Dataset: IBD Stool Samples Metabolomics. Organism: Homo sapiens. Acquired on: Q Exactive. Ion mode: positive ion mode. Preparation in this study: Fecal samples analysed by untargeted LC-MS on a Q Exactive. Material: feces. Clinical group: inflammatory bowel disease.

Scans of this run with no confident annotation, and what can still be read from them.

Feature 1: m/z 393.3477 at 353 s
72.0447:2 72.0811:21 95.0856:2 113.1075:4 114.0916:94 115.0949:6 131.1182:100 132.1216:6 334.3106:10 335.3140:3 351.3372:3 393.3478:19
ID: Likely formula C24H44N2O2 ([M+H]+, ion C24H45N2O2+). Estimated probability 0.90.
Annotated peaks: 393.3478 = C24H45N2O2+ precursor; 334.3106 = C22H40NO+ loss of C2H5NO; 131.1182 = C6H15N2O+; 114.0916 = C6H12NO+; 113.1075 = C6H13N2+; 72.0811 = C4H10N+

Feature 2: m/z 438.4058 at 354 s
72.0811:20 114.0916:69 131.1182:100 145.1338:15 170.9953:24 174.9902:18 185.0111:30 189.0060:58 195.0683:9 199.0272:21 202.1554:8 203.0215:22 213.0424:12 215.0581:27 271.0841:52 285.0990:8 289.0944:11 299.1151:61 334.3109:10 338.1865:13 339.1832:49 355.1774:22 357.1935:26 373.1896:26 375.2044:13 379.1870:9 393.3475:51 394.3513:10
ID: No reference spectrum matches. Formula: undetermined. Mass differences fit C2H7N to 393.3475. Small ions: 145.1338 C7H17N2O+, 131.1182 C6H15N2O+, 114.0916 C6H12NO+, 72.0811 C4H10N+.

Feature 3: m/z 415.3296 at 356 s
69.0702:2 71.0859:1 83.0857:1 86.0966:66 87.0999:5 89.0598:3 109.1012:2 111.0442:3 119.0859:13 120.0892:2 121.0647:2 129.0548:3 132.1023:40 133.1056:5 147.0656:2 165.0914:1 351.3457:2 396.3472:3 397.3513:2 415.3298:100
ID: Likely formula C24H44N2O2 ([M+Na]+, ion C24H44N2NaO2+). Another ion of the same compound would help confirm this. Estimated probability 0.83.
Annotated peaks: 415.3298 = C24H44N2NaO2+ precursor; 132.1023 = C6H14NO2+; 119.0859 = C9H11+; 111.0442 = C6H7O2+; 86.0966 = C5H12N+

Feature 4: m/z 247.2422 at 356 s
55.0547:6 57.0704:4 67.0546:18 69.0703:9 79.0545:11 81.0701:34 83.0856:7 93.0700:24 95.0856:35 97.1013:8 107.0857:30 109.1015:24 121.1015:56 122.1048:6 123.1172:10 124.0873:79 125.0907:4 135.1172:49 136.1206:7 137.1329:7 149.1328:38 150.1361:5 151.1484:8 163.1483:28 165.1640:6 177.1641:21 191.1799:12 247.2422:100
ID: Ion formula C18H31+; adduct and structure open. Estimated probability 1.00.
Annotated peaks: 247.2422 = C18H31+ precursor; 191.1799 = C14H23+ loss of C4H8; 177.1641 = C13H21+ loss of C5H10; 165.1640 = C12H21+ loss of C6H10; 163.1483 = C12H19+ loss of C6H12; 151.1484 = C11H19+ loss of C7H12; 149.1328 = C11H17+ loss of C7H14; 137.1329 = C10H17+; 135.1172 = C10H15+; 123.1172 = C9H15+; 121.1015 = C9H13+; 109.1015 = C8H13+; 107.0857 = C8H11+; 97.1013 = C7H13+; 95.0856 = C7H11+; 93.0700 = C7H9+; 83.0856 = C6H11+; 81.0701 = C6H9+; 79.0545 = C6H7+; 69.0703 = C5H9+; 67.0546 = C5H7+; 57.0704 = C4H9+; 55.0547 = C4H7+

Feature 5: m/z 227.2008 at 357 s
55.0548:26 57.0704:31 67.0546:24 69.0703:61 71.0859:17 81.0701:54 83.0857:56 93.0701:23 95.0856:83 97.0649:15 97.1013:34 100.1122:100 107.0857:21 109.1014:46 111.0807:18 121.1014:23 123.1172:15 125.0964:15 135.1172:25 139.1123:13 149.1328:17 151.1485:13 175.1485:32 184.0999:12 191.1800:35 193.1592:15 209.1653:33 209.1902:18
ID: Likely formula C14H26O2 ([M+H]+, ion C14H27O2+). Estimated probability 0.96.
Annotated peaks: 209.1902 = C14H25O+ loss of H2O; 193.1592 = C13H21O+ loss of CH6O; 191.1800 = C14H23+ loss of 2 H2O; 175.1485 = C13H19+ loss of CH8O2; 151.1485 = C11H19+ loss of C3H8O2; 149.1328 = C11H17+ loss of C3H10O2; 139.1123 = C9H15O+ loss of C5H12O; 125.0964 = C8H13O+; 123.1172 = C9H15+; 121.1014 = C9H13+; 111.0807 = C7H11O+; 109.1014 = C8H13+; 107.0857 = C8H11+; 97.1013 = C7H13+; 97.0649 = C6H9O+; 95.0856 = C7H11+; 93.0701 = C7H9+; 83.0857 = C6H11+; 81.0701 = C6H9+; 71.0859 = C5H11+; 69.0703 = C5H9+; 67.0546 = C5H7+; 57.0704 = C4H9+; 55.0548 = C4H7+

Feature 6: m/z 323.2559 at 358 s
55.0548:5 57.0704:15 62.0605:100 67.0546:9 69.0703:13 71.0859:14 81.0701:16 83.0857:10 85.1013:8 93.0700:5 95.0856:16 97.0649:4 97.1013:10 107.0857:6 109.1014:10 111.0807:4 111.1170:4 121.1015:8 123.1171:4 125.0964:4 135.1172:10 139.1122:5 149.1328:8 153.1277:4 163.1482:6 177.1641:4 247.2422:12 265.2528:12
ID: Likely formula C18H36O3 ([M+Na]+, ion C18H36NaO3+). Another ion of the same compound would help confirm this. Estimated probability 0.92.
Annotated peaks: 265.2528 = C18H33O+ loss of H3NaO2; 247.2422 = C18H31+ loss of H5NaO3; 177.1641 = C13H21+; 163.1482 = C12H19+; 149.1328 = C11H17+; 139.1122 = C9H15O+; 135.1172 = C10H15+; 123.1171 = C9H15+; 121.1015 = C9H13+; 109.1014 = C8H13+; 107.0857 = C8H11+; 97.1013 = C7H13+; 97.0649 = C6H9O+; 95.0856 = C7H11+; 93.0700 = C7H9+; 85.1013 = C6H13+; 83.0857 = C6H11+; 81.0701 = C6H9+; 71.0859 = C5H11+; 69.0703 = C5H9+; 67.0546 = C5H7+; 57.0704 = C4H9+; 55.0548 = C4H7+

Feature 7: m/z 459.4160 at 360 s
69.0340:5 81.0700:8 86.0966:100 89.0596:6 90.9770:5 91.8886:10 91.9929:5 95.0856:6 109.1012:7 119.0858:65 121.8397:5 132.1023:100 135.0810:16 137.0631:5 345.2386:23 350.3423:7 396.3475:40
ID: Likely formula C26H51NO4 ([M+NH4]+, ion C26H55N2O4+). Estimated probability 0.70.
Annotated peaks: 396.3475 = C24H46NO3+ loss of C2H9NO; 350.3423 = C23H44NO+; 135.0810 = C9H11O+; 132.1023 = C6H14NO2+; 119.0858 = C9H11+; 109.1012 = C8H13+; 95.0856 = C7H11+; 86.0966 = C5H12N+; 81.0700 = C6H9+; 69.0340 = C4H5O+
Possible structures for C26H51NO4 [M+NH4]+ (probability): CCCCCCCCCCCCCCCCCC(O)CC(=O)NC(CC(C)C)C(=O)O (in silico), p=13%; 2-(docosanoylamino)-3-hydroxybutanoic acid, CCCCCCCCCCCCCCCCCCCCCC(=O)NC(C(=O)O)C(C)O (in silico), p=3%; none of these, p=84%

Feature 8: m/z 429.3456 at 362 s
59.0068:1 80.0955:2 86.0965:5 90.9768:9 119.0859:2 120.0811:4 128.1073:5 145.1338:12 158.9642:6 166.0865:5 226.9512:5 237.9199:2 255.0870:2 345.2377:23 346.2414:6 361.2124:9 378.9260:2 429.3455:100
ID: Ion formula C25H46N2NaO2+; adduct and structure open. Another ion of the same compound would help confirm this.

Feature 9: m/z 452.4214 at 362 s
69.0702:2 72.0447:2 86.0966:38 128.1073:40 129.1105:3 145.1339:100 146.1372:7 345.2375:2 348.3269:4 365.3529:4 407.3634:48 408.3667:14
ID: Best ion formula, uncertain: C27H54N3O2+. Estimated probability 0.67.
Annotated peaks: 407.3634 = C25H47N2O2+ loss of C2H7N; 145.1339 = C7H17N2O+; 128.1073 = C7H14NO+; 86.0966 = C5H12N+

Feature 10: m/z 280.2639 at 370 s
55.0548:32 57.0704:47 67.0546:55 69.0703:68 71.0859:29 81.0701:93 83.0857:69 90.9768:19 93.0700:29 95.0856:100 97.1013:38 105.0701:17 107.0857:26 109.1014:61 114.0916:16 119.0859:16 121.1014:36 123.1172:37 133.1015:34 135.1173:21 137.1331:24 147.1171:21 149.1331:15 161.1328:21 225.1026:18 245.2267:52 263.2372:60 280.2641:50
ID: Ion formula C18H34NO+; adduct and structure open. Estimated probability 1.00.
Annotated peaks: 280.2641 = C18H34NO+ precursor; 263.2372 = C18H31O+ loss of NH3; 245.2267 = C18H29+ loss of H2O + NH3; 149.1331 = C11H17+; 147.1171 = C11H15+; 137.1331 = C10H17+; 135.1173 = C10H15+; 133.1015 = C10H13+; 123.1172 = C9H15+; 121.1014 = C9H13+; 119.0859 = C9H11+; 114.0916 = C6H12NO+; 109.1014 = C8H13+; 107.0857 = C8H11+; 105.0701 = C8H9+; 97.1013 = C7H13+; 95.0856 = C7H11+; 93.0700 = C7H9+; 83.0857 = C6H11+; 81.0701 = C6H9+; 71.0859 = C5H11+; 69.0703 = C5H9+; 67.0546 = C5H7+; 57.0704 = C4H9+; 55.0548 = C4H7+

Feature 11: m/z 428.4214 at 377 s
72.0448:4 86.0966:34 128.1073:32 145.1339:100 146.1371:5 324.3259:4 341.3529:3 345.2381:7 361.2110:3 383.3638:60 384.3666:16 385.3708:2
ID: Likely formula C25H50N2O2 ([M+NH4]+, ion C25H54N3O2+). Estimated probability 0.84.
Annotated peaks: 383.3638 = C23H47N2O2+ loss of C2H7N; 145.1339 = C7H17N2O+; 128.1073 = C7H14NO+; 86.0966 = C5H12N+
Possible structures for C25H50N2O2 [M+NH4]+ (probability): CCCCCCCCCCCCCCCCCC(=O)NCCCCCNC(C)=O (in silico), p=21%; none of these, p=79%

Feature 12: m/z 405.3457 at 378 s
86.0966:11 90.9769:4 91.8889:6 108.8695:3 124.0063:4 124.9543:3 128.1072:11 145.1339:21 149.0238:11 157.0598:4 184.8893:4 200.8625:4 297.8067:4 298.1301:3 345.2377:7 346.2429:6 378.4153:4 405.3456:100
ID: Ion formula C23H46N2NaO2+; adduct and structure open. Another ion of the same compound would help confirm this.

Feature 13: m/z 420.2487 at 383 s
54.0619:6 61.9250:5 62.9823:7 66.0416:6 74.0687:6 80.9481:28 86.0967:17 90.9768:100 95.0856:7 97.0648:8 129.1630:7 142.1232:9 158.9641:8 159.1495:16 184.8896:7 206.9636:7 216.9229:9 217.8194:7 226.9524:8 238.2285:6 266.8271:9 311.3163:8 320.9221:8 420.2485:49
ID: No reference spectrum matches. Formula: undetermined. Small ions: 159.1495 C8H19N2O+, 142.1232 C8H16NO+, 97.0648 C6H9O+, 95.0856 C7H11+, 86.0967 C5H12N+.

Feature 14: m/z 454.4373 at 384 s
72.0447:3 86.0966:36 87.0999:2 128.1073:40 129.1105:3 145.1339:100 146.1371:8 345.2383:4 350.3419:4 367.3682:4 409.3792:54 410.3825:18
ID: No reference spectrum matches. Tentative formulas, best first: C27H56N3O2+ 0.39. Mass differences fit C2H7N to 409.3792. Small ions: 145.1339 C7H17N2O+, 128.1073 C7H14NO+, 86.0966 C5H12N+.

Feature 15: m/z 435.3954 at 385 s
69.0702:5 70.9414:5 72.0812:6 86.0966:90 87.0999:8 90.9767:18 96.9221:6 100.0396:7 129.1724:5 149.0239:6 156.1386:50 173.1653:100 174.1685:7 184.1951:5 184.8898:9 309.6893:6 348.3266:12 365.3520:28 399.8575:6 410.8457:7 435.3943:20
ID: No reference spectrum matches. Tentative formulas, best first: C27H51N2O2+ 0.50. Small ions: 173.1653 C9H21N2O+, 156.1386 C9H18NO+, 100.0396 C4H6NO2+, 86.0966 C5H12N+, 72.0812 C4H10N+, 69.0702 C5H9+.

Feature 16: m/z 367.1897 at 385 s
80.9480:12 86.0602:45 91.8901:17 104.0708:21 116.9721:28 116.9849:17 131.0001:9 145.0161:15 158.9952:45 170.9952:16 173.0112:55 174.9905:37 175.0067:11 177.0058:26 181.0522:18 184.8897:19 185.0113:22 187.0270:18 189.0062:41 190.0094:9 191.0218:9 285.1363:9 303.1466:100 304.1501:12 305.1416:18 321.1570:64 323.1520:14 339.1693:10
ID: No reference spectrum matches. Formula: undetermined. Small ions: 104.0708 C4H10NO2+, 86.0602 C4H8NO+.

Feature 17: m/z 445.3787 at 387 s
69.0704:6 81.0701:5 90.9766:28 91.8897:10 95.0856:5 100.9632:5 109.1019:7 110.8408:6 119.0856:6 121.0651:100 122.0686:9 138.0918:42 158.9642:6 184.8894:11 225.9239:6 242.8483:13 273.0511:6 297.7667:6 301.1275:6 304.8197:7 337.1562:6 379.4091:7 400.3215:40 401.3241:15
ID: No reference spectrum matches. Tentative formulas, best first: C28H49N2O2+ 0.29. Mass differences fit C2H7N to 400.3215. Small ions: 138.0918 C8H12NO+, 121.0651 C8H9O+, 119.0856 C9H11+, 95.0856 C7H11+, 81.0701 C6H9+, 69.0704 C5H9+.

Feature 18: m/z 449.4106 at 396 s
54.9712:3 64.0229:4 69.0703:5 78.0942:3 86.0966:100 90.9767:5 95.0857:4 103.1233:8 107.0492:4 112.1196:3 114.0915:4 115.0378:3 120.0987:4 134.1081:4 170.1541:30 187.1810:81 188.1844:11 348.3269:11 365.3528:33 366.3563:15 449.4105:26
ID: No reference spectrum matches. Tentative formulas, best first: C28H53N2O2+ 0.77. Under C28H53N2O2+: peaks explained: 365.3528 C23H45N2O+, 348.3269 C23H42NO+, 187.1810 C10H23N2O+, 170.1541 C10H20NO+, 114.0915 C6H12NO+, 103.1233 C5H15N2+, 95.0857 C7H11+, 86.0966 C5H12N+, 69.0703 C5H9+.

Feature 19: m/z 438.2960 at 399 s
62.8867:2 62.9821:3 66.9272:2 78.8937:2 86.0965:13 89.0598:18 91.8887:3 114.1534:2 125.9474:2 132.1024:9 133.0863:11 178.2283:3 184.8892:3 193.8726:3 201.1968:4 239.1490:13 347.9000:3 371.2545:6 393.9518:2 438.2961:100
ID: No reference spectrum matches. Formula: undetermined. Small ions: 133.0863 C6H13O3+, 132.1024 C6H14NO2+, 89.0598 C4H9O2+, 86.0965 C5H12N+.

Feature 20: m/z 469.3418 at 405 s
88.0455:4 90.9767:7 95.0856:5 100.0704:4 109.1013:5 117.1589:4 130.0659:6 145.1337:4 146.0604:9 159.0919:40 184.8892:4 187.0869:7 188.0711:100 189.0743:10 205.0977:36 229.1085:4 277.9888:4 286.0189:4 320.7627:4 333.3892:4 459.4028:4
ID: A weak lead: FA 18:1 amide of tryptophan, C29H44N2O3, [M+H]+. Estimated probability 0.53.
Annotated peaks: 205.0977 = C11H13N2O2+; 188.0711 = C11H10NO2+; 187.0869 = C11H11N2O+; 159.0919 = C10H11N2+; 146.0604 = C9H8NO+; 130.0659 = C9H8N+; 109.1013 = C8H13+; 95.0856 = C7H11+

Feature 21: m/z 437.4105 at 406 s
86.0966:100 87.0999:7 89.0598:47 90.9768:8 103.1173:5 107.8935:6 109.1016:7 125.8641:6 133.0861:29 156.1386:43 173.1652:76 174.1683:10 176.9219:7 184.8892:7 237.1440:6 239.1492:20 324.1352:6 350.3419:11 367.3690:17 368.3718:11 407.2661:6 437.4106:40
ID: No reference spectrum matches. Formula: undetermined. Small ions: 173.1652 C9H21N2O+, 156.1386 C9H18NO+, 133.0861 C6H13O3+, 109.1016 C8H13+, 89.0598 C4H9O2+, 86.0966 C5H12N+.
